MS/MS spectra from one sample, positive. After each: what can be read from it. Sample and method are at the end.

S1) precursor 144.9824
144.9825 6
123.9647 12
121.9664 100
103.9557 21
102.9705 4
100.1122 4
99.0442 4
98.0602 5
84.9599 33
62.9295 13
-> Reads as inorganic or metal-containing ion. Elutes at 567 s.

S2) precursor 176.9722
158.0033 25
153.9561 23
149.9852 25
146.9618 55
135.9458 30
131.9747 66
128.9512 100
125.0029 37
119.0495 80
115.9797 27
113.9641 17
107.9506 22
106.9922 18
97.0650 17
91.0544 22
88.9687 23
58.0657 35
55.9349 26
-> Reads as inorganic or metal-containing ion. Elutes at 573 s.

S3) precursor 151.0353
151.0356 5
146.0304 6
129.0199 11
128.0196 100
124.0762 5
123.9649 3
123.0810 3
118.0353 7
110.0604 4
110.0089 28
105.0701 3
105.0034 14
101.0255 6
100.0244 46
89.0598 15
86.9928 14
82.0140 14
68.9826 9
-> Reads as magnesium adduct ion (MgC5H7N2O2+). Elutes at 557 s.

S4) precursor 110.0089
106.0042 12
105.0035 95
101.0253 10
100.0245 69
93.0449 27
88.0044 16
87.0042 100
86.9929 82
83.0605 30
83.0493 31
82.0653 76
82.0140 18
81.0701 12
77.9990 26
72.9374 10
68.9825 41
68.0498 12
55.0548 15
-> Reads as magnesium adduct ion (MgC3H4NO2+). Elutes at 569 s.

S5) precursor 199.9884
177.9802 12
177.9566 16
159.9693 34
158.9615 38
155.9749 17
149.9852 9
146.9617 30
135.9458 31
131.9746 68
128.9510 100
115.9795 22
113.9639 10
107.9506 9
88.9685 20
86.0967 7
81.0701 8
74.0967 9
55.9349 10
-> Reads as inorganic or metal-containing ion. Elutes at 563 s.

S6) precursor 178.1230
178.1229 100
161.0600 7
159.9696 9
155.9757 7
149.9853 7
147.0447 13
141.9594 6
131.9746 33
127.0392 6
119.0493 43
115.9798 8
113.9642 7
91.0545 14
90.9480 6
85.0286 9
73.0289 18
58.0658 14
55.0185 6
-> Tentative composition C11H16NO+. Elutes at 568 s.

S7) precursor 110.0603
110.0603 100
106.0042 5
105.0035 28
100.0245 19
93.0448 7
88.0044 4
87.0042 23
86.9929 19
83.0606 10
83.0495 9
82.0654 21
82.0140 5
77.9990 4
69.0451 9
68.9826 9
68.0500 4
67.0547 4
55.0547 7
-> The ion is C6H8NO+. A better scan would help confirm this. Elutes at 575 s.

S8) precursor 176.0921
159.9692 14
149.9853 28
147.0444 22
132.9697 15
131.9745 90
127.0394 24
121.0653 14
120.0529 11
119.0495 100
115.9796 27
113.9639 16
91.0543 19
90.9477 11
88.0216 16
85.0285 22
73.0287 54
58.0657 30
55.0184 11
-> Tentative composition C7H14NO4+. This spectrum alone may not be enough to confirm it. Some main peaks are unassigned, so the spectrum may be mixed. Elutes at 558 s.

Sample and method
Species: Homo sapiens
Acquired on: Q Exactive
Study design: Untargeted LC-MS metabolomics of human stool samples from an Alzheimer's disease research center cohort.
Material: stool
Project: U19 Stanford ADRC Samples
MassIVE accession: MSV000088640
